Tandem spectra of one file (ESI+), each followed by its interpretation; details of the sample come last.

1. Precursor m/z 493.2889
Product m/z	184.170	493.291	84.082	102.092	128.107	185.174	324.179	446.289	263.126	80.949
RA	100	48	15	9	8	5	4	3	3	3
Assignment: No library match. No formula scored well. Small ions: 102.092 C5H12NO+, 84.082 C5H10N+. It comes off at 0.8 min.

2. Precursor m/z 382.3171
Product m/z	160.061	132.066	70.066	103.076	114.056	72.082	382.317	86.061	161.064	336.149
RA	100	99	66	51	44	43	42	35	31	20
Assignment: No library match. No formula scored well. Small ions: 132.066 C5H10NO3+, 103.076 C5H11O2+, 70.066 C4H8N+. It comes off at 0.6 min.

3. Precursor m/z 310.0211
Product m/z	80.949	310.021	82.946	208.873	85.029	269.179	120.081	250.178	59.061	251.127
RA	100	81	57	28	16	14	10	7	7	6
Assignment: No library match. No formula scored well. Small ions: 85.029 C4H5O2+, 59.061 C2H7N2+. It comes off at 0.8 min.

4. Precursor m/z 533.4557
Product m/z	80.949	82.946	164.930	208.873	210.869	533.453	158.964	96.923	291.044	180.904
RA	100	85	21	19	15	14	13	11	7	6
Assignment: Tentative composition C32H62NaO4+. Another ion of the same compound would help confirm this. Much of the strong signal is not assigned to this ion. It comes off at 0.7 min.

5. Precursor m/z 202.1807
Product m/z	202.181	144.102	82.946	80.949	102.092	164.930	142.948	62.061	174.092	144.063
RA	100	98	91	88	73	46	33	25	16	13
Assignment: Tentatively 4-Hydroxy-1-(2-hydroxyethyl)-2,2,6,6-tetramethylpiperidine, CC1(C)CC(O)CC(C)(C)N1CCO (C11H23NO2, [M+H]+). It comes off at 0.7 min.

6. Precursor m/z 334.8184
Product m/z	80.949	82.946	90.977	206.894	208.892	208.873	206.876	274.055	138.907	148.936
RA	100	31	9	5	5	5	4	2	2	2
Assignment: Likely inorganic or metal-containing ion. Confidence 0.80. It comes off at 0.8 min.

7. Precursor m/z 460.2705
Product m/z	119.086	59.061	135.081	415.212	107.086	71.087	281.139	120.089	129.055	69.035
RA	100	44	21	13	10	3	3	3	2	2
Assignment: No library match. No formula scored well. Small ions: 119.086 C9H11+, 107.086 C8H11+, 59.061 C2H7N2+. It comes off at 0.1 min.

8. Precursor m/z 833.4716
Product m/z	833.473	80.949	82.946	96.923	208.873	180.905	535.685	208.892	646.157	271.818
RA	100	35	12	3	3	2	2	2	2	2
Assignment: Tentative composition C36H74NaO19+. Another ion of the same compound would help confirm this. It comes off at 0.8 min.

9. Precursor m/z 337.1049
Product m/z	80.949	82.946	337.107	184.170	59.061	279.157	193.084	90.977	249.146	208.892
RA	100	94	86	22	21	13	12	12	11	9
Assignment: Tentative composition C18H18NaO5+. This spectrum alone may not be enough to confirm it. It comes off at 0.8 min.

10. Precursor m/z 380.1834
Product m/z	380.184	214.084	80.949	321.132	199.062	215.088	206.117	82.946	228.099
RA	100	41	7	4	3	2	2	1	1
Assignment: Tentatively Laudanosine, COc1ccc(CC2c3cc(OC)c(OC)cc3CCN2C)cc1OC (C21H27NO4, [M+Na]+). Confidence 0.67. It comes off at 0.8 min.
Structure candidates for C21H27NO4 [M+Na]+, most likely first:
Laudanosine, COc1ccc(CC2c3cc(OC)c(OC)cc3CCN2C)cc1OC (67%)
COc1cc2c(cc1OC)C(Cc1cccc(OC)c1OC)N(C)CC2 (5%)
not listed (28%)

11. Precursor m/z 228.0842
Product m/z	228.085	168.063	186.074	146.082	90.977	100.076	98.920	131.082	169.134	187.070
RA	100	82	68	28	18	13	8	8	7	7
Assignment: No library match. No formula scored well. Neutral losses: C2H2O to 186.074, C2H4O2 to 168.063. Small ions: 146.082 C6H12NO3+, 100.076 C5H10NO+. It comes off at 0.7 min.

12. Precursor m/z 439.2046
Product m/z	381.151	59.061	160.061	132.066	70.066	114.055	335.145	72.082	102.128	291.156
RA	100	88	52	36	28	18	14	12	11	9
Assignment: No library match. No formula scored well. Small ions: 132.066 C5H10NO3+, 70.066 C4H8N+, 59.061 C2H7N2+. It comes off at 0.6 min.

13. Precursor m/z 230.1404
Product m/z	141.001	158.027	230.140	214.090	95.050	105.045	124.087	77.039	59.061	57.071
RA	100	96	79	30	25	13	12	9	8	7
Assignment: Tentative composition C12H16N5+. This spectrum alone may not be enough to confirm it. Much of the strong signal is not assigned to this ion. It comes off at 0.3 min.

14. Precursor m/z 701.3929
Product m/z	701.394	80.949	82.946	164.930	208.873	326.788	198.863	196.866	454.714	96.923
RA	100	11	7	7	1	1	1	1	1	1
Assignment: Tentative composition C30H62NaO16+. Another ion of the same compound would help confirm this. It comes off at 0.7 min.

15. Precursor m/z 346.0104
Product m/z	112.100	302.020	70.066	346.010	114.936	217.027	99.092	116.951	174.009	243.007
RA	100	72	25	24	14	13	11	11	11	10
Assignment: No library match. No formula scored well. Small ions: 99.092 C5H11N2+, 70.066 C4H8N+. It comes off at 0.6 min.

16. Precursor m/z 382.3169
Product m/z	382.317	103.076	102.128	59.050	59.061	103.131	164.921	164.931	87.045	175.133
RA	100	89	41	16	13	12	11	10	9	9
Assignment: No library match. No formula scored well. Small ions: 103.076 C5H11O2+, 102.128 C6H16N+, 59.050 C3H7O+. It comes off at 0.0 min.

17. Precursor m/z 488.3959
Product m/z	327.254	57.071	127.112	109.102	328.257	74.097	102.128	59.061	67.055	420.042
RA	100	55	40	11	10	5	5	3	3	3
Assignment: Tentative composition C27H54NO6+. It comes off at 0.3 min.

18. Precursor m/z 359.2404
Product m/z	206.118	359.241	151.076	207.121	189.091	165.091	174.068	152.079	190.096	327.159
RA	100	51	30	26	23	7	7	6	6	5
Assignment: Tentative composition C17H36NaO6+. Another ion of the same compound would help confirm this. It comes off at 0.7 min.

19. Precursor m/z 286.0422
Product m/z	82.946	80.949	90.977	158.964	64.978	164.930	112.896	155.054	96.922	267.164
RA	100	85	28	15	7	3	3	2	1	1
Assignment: Likely inorganic or metal-containing ion. Confidence 0.65. It comes off at 0.7 min.

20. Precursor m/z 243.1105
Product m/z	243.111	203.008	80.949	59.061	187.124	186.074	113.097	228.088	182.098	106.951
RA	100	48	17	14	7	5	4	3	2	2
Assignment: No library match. No formula scored well. Small ions: 113.097 C7H13O+, 59.061 C2H7N2+. It comes off at 0.8 min.

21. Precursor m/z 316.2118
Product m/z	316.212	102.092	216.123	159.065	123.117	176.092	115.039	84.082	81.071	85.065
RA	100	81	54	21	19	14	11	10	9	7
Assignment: Tentatively COC(=O)CCC(=O)OCCN1C(C)(C)CC(O)CC1(C)C (C16H29NO5, [M+H]+). Likely class: Fatty Acyls. Confidence 0.61. It comes off at 0.7 min.
Structure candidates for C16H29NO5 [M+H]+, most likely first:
COC(=O)CCC(=O)OCCN1C(C)(C)CC(O)CC1(C)C (61%)
C=C(CC(=O)OC)OOCCN1C(C)(C)CC(O)CC1(C)C (7%)
COC(=O)CCC(=O)OCCN1C(C)(C)CCC(O)C1(C)C (5%)
not listed (27%)

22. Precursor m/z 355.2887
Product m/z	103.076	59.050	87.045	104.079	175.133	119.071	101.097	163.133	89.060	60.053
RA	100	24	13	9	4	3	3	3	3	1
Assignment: Tentative composition C17H40NO6+. The selected precursor is its M+1 isotope peak. Confidence 0.71. It comes off at 0.0 min.

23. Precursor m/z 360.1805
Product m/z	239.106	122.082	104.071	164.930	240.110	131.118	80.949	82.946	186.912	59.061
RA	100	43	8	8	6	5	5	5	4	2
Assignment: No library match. No formula scored well. Small ions: 122.082 C4H12NO3+, 104.071 C4H10NO2+. It comes off at 0.7 min.

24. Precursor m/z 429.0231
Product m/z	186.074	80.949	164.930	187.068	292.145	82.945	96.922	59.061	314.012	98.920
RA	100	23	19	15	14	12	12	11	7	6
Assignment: Likely inorganic or metal-containing ion. A better scan would help confirm this. Confidence 0.78. It comes off at 0.7 min.

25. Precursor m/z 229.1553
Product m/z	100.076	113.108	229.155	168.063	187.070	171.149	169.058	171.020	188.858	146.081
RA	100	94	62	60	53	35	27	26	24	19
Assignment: Tentative composition C11H21N2O3+. A better scan would help confirm this. It comes off at 0.7 min.

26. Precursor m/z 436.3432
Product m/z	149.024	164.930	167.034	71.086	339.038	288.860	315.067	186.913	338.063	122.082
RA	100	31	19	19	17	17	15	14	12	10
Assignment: [M+NH4]+ of C26H42O4; a weak lead is Diisononyl phthalate, CC(C)CCCCCCOC(=O)c1ccccc1C(=O)OCCCCCCC(C)C or something close to it. Likely class: Benzene and substituted derivatives. Confidence 0.56. It comes off at 0.7 min.
Structure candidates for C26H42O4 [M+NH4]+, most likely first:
Diisononyl phthalate, CC(C)CCCCCCOC(=O)c1ccccc1C(=O)OCCCCCCC(C)C (26%)
Dinonyl phthalate, CCCCCCCCCOC(=O)c1ccccc1C(=O)OCCCCCCCCC (5%)
Octyl decyl phthalate, CCCCCCCCCCOC(=O)c1ccccc1C(=O)OCCCCCCCC (3%)
not listed (66%)

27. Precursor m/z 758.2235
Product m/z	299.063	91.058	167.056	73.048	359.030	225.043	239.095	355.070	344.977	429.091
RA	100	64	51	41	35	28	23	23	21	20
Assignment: Likely siloxane background ion. Confidence 0.95. It comes off at 0.1 min.

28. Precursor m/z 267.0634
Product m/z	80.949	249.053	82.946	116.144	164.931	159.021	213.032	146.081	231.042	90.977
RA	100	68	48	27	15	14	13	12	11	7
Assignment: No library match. No formula scored well. Neutral losses: H2O to 249.053, 2 H2O to 231.042, 3 H2O to 213.032. Small ions: 146.081 C6H12NO3+. It comes off at 0.7 min.

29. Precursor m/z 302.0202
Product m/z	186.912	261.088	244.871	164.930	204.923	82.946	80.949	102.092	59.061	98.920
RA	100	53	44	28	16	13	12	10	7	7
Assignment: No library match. No formula scored well. Small ions: 59.061 C2H7N2+. It comes off at 0.7 min.

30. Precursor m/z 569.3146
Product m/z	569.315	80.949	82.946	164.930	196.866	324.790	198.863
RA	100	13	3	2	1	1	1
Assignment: The ion is C24H50NaO13+. Another ion of the same compound would help confirm this. It comes off at 0.7 min.

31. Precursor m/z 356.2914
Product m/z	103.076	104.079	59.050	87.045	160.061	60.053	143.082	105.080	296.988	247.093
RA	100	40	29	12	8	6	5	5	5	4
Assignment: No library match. No formula scored well. Small ions: 103.076 C5H11O2+, 87.045 C4H7O2+, 59.050 C3H7O+. It comes off at 0.6 min.

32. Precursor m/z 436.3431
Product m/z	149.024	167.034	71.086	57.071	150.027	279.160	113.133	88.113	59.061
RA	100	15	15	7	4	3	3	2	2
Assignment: Ion C26H46NO4+, likely [M+NH4]+ of C26H42O4; structure open. Likely class: Benzene and substituted derivatives. Confidence 0.93. It comes off at 0.2 min.
Structure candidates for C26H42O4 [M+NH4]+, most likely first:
Dinonyl phthalate, CCCCCCCCCOC(=O)c1ccccc1C(=O)OCCCCCCCCC (11%)
Octyl decyl phthalate, CCCCCCCCCCOC(=O)c1ccccc1C(=O)OCCCCCCCC (5%)
1-O-heptyl 2-O-undecyl benzene-1,2-dicarboxylate, CCCCCCCCCCCOC(=O)c1ccccc1C(=O)OCCCCCCC (4%)
bis(2-ethylheptyl) benzene-1,2-dicarboxylate, CCCCCC(CC)COC(=O)c1ccccc1C(=O)OCC(CC)CCCCC (3%)
not listed (77%)

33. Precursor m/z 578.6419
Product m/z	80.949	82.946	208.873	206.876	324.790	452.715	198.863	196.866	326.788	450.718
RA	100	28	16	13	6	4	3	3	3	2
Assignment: Likely inorganic or metal-containing ion. Confidence 0.80. It comes off at 0.7 min.

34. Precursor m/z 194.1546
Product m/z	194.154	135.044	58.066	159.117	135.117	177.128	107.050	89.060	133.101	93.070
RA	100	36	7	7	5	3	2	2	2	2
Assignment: Ion C12H20NO+, likely [M+H]+ of C12H19NO; structure open. It comes off at 0.1 min.

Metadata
Source: Homo sapiens
This injection: method: positive mode (ESI+); extract: chloroform/methanol (2:1); material: plasma
Study: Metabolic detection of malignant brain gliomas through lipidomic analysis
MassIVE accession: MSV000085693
